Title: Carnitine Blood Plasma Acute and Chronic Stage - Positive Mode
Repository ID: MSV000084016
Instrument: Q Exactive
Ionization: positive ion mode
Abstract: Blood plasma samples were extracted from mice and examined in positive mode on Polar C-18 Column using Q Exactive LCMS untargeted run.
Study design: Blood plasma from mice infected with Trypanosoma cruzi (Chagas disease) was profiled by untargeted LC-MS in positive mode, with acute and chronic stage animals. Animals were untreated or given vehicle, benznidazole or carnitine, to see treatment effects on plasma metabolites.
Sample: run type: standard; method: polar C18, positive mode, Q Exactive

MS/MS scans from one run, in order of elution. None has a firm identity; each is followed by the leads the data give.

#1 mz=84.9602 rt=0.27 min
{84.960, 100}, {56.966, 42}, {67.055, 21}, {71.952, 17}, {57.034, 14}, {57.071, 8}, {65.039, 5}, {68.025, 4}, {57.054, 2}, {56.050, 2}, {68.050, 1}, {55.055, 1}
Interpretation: Neutral losses: CO to 56.966.

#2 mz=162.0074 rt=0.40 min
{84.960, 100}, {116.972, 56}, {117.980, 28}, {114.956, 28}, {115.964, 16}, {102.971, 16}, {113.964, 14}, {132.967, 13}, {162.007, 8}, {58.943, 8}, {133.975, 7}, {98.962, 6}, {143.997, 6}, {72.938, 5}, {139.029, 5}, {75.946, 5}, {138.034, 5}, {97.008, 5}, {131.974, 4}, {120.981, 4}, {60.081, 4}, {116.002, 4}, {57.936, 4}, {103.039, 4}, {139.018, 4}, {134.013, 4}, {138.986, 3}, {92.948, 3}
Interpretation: Reads as inorganic or metal-containing ion. (p = 0.80)

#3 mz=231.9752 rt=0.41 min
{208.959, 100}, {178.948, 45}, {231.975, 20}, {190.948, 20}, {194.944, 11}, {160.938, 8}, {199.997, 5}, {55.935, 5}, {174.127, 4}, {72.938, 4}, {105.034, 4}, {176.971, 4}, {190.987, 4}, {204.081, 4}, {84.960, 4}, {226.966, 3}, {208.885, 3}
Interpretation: Reads as inorganic or metal-containing ion. (p = 0.80)

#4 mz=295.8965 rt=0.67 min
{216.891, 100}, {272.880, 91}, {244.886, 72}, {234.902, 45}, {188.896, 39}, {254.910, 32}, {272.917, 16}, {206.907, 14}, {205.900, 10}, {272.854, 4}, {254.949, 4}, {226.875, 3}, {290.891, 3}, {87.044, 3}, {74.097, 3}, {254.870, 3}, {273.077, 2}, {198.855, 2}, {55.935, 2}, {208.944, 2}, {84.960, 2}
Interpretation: Reads as inorganic or metal-containing ion. (p = 0.80)

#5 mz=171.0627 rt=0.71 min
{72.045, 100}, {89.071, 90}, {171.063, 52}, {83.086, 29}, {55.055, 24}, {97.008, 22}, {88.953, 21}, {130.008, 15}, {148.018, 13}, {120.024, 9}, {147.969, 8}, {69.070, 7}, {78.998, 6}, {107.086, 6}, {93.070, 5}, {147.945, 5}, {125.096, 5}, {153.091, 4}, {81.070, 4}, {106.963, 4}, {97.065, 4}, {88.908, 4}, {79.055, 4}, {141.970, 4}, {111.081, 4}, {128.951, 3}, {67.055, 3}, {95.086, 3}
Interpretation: Best ion formula, uncertain: C6H12NaO4+. The call may need more than this one scan. Much of the strong signal is not assigned to this ion.

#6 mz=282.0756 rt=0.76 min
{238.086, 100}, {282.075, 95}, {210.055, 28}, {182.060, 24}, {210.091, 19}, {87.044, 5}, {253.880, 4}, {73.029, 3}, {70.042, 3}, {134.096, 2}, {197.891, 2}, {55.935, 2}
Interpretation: Ion C16H12NO4+, likely [M+H]+ of C16H11NO4; structure open. (p = 0.79).
Fragment ions: 182.060 = C12H8NO+ loss of C4H4O3; 210.055 = C13H8NO2+ loss of C3H4O2; 210.091 = C14H12NO+ loss of C2O3; 238.086 = C15H12NO2+ loss of CO2; 282.075 = C16H12NO4+ (precursor)

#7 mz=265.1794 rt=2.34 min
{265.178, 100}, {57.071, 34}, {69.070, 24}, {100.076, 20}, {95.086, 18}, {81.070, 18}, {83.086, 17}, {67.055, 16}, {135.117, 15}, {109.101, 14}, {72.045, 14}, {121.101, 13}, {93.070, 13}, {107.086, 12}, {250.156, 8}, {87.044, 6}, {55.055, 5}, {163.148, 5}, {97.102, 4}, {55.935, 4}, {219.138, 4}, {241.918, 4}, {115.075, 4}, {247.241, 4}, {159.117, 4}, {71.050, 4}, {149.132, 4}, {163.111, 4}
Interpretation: Neutral losses: C2H6O to 219.138. Small ions: 159.117 C12H15+, 135.117 C10H15+, 121.101 C9H13+, 115.075 C6H11O2+, 109.101 C8H13+, 100.076 C5H10NO+, 97.102 C7H13+, 95.086 C7H11+, 93.070 C7H9+, 87.044 C4H7O2+, 83.086 C6H11+, 81.070 C6H9+, 72.045 C3H6NO+, 69.070 C5H9+, 67.055 C5H7+, 57.071 C4H9+, 55.055 C4H7+.

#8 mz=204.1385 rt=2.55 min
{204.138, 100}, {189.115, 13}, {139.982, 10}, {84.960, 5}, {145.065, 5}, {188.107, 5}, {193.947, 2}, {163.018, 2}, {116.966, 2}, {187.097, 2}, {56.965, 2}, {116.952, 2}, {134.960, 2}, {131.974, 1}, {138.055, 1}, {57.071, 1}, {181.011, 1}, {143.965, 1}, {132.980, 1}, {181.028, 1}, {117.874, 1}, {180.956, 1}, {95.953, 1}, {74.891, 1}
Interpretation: Ion formula C13H18NO+; adduct and structure open.

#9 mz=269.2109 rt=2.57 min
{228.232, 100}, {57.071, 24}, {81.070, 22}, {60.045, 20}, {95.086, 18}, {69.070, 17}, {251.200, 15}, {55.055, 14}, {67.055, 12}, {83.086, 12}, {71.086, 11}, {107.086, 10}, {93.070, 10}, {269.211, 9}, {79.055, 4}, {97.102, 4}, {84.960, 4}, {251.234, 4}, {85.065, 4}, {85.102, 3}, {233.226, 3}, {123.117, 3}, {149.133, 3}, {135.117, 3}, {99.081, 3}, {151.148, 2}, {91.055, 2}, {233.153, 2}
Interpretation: Best ion formula, uncertain: C16H29O3+. (p = 0.75).
Fragment ions: 55.055 = C4H7+; 57.071 = C4H9+; 67.055 = C5H7+; 69.070 = C5H9+; 71.086 = C5H11+ loss of C11H18O3; 81.070 = C6H9+ loss of C10H20O3; 83.086 = C6H11+ loss of C10H18O3; 93.070 = C7H9+ loss of C9H20O3; 95.086 = C7H11+ loss of C9H18O3; 107.086 = C8H11+ loss of C8H18O3; 251.200 = C16H27O2+ loss of H2O; 269.211 = C16H29O3+ (precursor)

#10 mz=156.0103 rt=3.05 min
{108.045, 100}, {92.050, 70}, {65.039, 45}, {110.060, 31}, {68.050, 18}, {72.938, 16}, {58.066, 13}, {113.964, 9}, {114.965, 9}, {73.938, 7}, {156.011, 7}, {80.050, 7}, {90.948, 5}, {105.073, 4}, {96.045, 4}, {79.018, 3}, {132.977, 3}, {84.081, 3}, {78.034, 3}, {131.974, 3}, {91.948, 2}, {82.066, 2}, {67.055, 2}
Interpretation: Small ions: 108.045 C6H6NO+, 92.050 C6H6N+, 80.050 C5H6N+, 68.050 C4H6N+, 65.039 C5H5+.

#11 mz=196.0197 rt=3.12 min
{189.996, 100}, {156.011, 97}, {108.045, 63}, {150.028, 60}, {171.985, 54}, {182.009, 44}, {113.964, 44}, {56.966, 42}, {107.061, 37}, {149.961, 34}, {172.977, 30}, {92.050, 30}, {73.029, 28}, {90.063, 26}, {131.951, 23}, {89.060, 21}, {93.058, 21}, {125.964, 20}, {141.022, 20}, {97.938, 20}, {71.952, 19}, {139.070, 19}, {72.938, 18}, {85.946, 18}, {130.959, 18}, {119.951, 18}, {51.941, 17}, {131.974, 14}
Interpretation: Small ions: 108.045 C6H6NO+, 92.050 C6H6N+.

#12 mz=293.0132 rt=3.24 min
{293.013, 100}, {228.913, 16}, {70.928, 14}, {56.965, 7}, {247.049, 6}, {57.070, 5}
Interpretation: Ion formula C9H10N4NaO2S2+; adduct and structure open. Another ion of the same compound would help confirm this.

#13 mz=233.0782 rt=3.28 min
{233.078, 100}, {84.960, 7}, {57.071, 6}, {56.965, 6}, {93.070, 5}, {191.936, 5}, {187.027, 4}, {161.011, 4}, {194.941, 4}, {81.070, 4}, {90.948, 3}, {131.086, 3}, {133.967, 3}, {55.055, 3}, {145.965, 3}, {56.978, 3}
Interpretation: Ion formula C11H14NaO4+; adduct and structure open. Another ion of the same compound would help confirm this.

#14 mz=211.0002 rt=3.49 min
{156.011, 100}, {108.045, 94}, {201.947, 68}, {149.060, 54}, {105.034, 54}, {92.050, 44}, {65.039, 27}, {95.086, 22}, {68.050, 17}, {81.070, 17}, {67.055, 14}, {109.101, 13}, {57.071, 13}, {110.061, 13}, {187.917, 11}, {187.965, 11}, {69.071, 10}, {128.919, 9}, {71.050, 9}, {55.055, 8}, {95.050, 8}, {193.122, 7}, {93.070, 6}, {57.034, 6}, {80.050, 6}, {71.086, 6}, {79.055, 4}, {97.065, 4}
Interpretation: Small ions: 71.050 C4H7O+.

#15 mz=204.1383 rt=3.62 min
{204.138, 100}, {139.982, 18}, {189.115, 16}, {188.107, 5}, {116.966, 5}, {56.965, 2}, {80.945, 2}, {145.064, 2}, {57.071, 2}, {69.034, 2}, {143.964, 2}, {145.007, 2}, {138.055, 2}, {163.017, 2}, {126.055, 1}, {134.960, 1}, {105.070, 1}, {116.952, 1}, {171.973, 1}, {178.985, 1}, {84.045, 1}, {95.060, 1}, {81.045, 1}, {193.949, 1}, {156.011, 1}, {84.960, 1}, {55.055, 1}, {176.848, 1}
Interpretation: Ion formula C13H18NO+; adduct and structure open.

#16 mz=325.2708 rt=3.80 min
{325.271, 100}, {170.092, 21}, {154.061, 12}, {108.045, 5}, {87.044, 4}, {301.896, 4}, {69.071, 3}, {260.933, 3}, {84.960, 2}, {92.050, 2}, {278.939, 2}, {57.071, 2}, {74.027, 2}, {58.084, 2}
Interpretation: Small ions: 108.045 C6H6NO+, 92.050 C6H6N+, 87.044 C4H7O2+, 69.071 C5H9+.

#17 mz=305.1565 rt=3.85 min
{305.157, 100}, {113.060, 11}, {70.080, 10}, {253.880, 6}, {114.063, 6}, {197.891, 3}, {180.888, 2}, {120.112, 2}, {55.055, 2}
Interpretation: Ion formula C12H26NaO7+; adduct and structure open. Another ion of the same compound would help confirm this.

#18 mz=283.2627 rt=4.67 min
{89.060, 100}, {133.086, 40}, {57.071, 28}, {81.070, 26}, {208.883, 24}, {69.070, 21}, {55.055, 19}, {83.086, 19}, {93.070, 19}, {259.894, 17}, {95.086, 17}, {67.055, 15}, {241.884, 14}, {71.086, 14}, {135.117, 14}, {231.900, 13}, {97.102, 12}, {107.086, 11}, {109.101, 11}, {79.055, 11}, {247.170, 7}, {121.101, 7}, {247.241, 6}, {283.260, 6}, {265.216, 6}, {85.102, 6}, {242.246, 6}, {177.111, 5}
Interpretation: Tentatively the lipid FA 18:1 (C18H34O2, [M+H]+). (p = 0.52).
Fragment ions: 55.055 = C4H7+; 57.071 = C4H9+; 67.055 = C5H7+; 69.070 = C5H9+; 71.086 = C5H11+; 79.055 = C6H7+; 81.070 = C6H9+; 83.086 = C6H11+; 85.102 = C6H13+ loss of C12H22O2; 93.070 = C7H9+ loss of C11H26O2; 95.086 = C7H11+ loss of C11H24O2; 97.102 = C7H13+ loss of C11H22O2; 107.086 = C8H11+ loss of C10H24O2; 109.101 = C8H13+ loss of C10H22O2; 121.101 = C9H13+ loss of C9H22O2; 135.117 = C10H15+ loss of C8H20O2; 283.260 = C18H35O2+ (precursor)

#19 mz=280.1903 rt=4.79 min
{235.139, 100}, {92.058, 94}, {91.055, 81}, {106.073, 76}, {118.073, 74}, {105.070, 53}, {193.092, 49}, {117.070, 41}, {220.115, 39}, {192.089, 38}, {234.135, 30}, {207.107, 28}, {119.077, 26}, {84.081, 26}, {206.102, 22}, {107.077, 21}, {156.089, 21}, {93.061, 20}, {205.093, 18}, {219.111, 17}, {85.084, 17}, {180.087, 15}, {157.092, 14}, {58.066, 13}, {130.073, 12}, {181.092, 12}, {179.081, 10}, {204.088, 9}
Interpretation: Small ions: 117.070 C9H9+, 105.070 C8H9+, 91.055 C7H7+, 84.081 C5H10N+, 58.066 C3H8N+. Often a marker: 91.055 (benzyl or tropylium), 84.081 (lysine or pipecolate immonium); isomers are possible.
